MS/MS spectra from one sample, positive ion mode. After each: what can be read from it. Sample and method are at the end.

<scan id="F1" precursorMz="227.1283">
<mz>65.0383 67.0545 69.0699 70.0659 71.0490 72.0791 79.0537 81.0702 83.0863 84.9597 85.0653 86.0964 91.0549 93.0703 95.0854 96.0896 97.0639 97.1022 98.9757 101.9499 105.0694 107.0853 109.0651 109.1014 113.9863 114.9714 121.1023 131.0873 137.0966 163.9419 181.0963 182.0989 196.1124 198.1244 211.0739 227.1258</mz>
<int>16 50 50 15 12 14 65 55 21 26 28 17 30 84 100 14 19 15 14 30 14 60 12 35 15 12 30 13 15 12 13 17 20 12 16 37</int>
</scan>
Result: By mass alone: 137.0966 C9H13O+, 109.1014 C8H13+, 109.0651 C7H9O+, 107.0853 C8H11+, 105.0694 C8H9+, 95.0854 C7H11+, 93.0703 C7H9+, 91.0549 C7H7+, 86.0964 C5H12N+, 85.0653 C5H9O+, 81.0702 C6H9+, 79.0537 C6H7+, 71.0490 C4H7O+, 69.0699 C5H9+, 67.0545 C5H7+, 65.0383 C5H5+. Commonly read as 91.0549 (benzyl or tropylium), 86.0964 (leucine or isoleucine immonium), though other structures fit. Formula: undetermined. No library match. It comes off at 1664 s.

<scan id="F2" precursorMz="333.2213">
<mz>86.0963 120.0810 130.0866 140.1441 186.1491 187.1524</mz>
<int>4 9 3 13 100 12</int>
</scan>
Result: By mass alone: 140.1441 C9H18N+, 120.0810 C8H10N+. Candidate ion formulas, none certain: C19H29N2O3+, score 0.50. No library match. It comes off at 1674 s.

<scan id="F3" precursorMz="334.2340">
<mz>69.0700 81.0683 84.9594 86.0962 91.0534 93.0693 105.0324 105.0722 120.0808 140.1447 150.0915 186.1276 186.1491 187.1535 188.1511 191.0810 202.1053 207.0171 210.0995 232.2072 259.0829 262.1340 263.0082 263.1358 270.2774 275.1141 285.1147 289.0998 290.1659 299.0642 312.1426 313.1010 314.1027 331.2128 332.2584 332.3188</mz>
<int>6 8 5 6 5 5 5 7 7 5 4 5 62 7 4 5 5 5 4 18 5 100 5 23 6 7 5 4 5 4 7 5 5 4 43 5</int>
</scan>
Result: By mass alone: 120.0808 C8H10N+, 86.0962 C5H12N+, 69.0700 C5H9+. Formula: undetermined. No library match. It comes off at 1683 s.

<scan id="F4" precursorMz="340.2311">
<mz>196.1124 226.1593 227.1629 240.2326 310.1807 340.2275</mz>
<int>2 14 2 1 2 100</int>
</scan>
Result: Candidate ion formulas, none certain: C22H30NO2+, score 0.32. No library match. It comes off at 1675 s.

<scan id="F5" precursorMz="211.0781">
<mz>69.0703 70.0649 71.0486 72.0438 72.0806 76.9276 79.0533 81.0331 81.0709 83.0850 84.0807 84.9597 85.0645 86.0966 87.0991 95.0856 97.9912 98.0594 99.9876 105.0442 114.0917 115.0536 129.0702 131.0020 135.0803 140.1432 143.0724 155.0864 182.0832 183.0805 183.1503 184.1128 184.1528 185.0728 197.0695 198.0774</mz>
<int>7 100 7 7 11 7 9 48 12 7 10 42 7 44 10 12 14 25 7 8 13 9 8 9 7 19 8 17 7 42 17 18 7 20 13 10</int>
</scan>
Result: Losses from the precursor: CO to 183.0805. By mass alone: 135.0803 C9H11O+, 95.0856 C7H11+, 85.0645 C5H9O+, 83.0850 C6H11+, 72.0438 C3H6NO+, 69.0703 C5H9+. Formula: undetermined. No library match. It comes off at 1677 s.

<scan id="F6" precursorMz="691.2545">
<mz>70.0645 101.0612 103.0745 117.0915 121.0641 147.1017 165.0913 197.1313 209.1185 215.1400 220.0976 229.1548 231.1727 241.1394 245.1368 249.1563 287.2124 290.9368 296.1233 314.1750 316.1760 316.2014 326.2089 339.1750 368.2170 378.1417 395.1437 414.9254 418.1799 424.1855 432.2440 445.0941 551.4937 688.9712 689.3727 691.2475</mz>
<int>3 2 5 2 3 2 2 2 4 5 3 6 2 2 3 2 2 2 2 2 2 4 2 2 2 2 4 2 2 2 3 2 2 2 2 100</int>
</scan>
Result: By mass alone: 147.1017 C7H15O3+, 117.0915 C6H13O2+. Formula: undetermined. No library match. It comes off at 1683 s.

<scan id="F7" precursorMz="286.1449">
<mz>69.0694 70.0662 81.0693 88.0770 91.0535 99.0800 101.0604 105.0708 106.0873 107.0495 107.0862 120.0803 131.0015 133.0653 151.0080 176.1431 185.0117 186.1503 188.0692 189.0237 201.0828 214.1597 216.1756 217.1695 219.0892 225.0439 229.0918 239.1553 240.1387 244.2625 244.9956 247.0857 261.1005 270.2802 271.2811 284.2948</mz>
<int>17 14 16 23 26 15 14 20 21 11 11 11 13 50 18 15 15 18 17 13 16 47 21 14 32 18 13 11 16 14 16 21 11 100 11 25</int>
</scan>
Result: Tentative composition C15H21NNaO3+. This ion alone may not settle the call. It comes off at 1671 s.

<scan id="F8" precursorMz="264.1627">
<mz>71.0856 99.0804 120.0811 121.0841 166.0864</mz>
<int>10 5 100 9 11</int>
<label>"C5H11+" "C6H11O+" "C8H10N+" "" "C9H12NO2+ loss of C6H10O"</label>
</scan>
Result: [M+H]+ of C15H21NO3; a weak lead is 2-(4-methylpentanoylamino)-3-phenylpropanoic acid, CC(C)CCC(=O)NC(Cc1ccccc1)C(=O)O or something close to it. Class: Carboxylic acids and derivatives. It comes off at 1666 s.

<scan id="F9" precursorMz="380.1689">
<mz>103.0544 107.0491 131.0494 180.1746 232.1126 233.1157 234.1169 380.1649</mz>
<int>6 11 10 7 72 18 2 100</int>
<label>"C8H7+" "C7H7O+" "C9H7O+" "" "C17H14N+" "" "" "C26H22NO2+ precursor"</label>
</scan>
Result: Ion C26H22NO2+, likely [M]+ of C26H22NO2; structure open. It comes off at 1678 s.
Candidates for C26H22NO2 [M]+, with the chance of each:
O=C(O)C(Cc1ccccc1)[n+]1cc(-c2ccccc2)cc(-c2ccccc2)c1 (in silico) (0.07)
O=C(O)C(Cc1ccccc1)[n+]1c(-c2ccccc2)cccc1-c1ccccc1 (in silico) (0.05)
something else (0.88)

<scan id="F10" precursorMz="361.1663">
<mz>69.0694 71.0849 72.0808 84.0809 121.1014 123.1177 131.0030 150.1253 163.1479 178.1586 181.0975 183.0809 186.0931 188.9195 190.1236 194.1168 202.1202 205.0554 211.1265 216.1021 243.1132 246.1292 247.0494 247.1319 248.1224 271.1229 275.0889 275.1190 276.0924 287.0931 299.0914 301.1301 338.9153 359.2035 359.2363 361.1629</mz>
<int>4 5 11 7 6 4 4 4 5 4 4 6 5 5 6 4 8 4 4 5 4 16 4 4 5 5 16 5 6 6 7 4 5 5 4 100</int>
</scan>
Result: By mass alone: 163.1479 C12H19+, 121.1014 C9H13+, 84.0809 C5H10N+, 72.0808 C4H10N+, 69.0694 C5H9+. Commonly read as 84.0809 (lysine or pipecolate immonium), though other structures fit. Formula: undetermined. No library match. It comes off at 1681 s.

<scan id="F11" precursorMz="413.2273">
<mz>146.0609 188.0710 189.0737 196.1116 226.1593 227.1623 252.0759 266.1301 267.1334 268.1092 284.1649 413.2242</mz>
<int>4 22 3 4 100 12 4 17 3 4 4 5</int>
<label>"" "C11H10NO2+" "" "" "C16H20N+" "" "" "C18H18O2+•" "" "" "" "C27H29N2O2+ precursor"</label>
</scan>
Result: Tentative composition C27H29N2O2+. It comes off at 1679 s.
Candidates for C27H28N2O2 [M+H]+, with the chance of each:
O=C(O)C(Cc1c[nH]c2ccccc12)NCCCC(c1ccccc1)c1ccccc1 (in silico) (0.16)
something else (0.84)

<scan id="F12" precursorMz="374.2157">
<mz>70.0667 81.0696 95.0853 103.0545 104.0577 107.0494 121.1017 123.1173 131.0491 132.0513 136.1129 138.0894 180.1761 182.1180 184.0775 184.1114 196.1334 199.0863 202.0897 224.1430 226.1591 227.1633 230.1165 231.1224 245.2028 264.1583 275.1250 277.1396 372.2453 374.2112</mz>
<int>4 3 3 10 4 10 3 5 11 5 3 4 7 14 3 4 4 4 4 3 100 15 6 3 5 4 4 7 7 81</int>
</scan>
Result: By mass alone: 107.0494 C7H7O+, 103.0545 C8H7+. Formula: undetermined. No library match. It comes off at 1679 s.

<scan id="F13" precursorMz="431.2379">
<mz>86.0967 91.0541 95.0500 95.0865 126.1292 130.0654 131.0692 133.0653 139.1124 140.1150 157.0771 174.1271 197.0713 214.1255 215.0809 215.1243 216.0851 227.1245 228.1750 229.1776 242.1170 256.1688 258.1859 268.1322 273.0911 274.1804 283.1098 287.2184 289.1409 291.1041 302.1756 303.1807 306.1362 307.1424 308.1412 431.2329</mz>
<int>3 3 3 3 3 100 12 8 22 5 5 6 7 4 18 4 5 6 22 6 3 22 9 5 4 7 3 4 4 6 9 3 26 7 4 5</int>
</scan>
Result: By mass alone: 139.1124 C9H15O+, 130.0654 C9H8N+. Commonly read as 130.0654 (indole methylene), though other structures fit. Formula: undetermined. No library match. It comes off at 1662 s.

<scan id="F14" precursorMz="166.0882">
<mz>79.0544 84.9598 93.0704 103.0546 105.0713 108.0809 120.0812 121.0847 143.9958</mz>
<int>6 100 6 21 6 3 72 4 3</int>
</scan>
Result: Ion C9H12NO2+, likely [M+H]+ of C9H11NO2; structure open. Much of the strong signal is not assigned to this ion. It comes off at 1670 s.

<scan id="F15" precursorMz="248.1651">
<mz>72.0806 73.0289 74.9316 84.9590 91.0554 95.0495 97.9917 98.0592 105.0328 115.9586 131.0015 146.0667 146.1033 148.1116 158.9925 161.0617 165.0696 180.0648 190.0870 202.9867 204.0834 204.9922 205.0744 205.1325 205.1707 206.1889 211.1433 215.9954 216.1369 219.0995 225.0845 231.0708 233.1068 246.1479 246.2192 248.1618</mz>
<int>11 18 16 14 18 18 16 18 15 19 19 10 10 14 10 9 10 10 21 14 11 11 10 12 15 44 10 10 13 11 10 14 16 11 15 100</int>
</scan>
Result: Losses from the precursor: CH4O to 216.1369. By mass alone: 95.0495 C6H7O+, 73.0289 C3H5O2+, 72.0806 C4H10N+. Formula: undetermined. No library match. It comes off at 1675 s.

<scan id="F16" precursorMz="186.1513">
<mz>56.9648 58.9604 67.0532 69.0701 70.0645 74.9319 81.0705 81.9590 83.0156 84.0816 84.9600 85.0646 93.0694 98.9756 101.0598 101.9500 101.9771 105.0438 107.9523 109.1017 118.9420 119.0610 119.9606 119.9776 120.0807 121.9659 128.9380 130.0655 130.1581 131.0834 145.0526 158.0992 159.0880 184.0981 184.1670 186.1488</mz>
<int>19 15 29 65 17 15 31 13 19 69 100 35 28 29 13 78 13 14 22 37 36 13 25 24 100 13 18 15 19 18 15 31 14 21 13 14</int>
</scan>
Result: By mass alone: 109.1017 C8H13+, 81.0705 C6H9+. Formula: undetermined. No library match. It comes off at 1672 s.

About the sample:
MS platform: maXis
Preparation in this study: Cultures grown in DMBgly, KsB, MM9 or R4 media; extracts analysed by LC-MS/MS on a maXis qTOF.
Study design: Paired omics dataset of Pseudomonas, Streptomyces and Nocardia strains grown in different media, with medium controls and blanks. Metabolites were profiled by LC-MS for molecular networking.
Medium: MM9
Run type: medium control
Project: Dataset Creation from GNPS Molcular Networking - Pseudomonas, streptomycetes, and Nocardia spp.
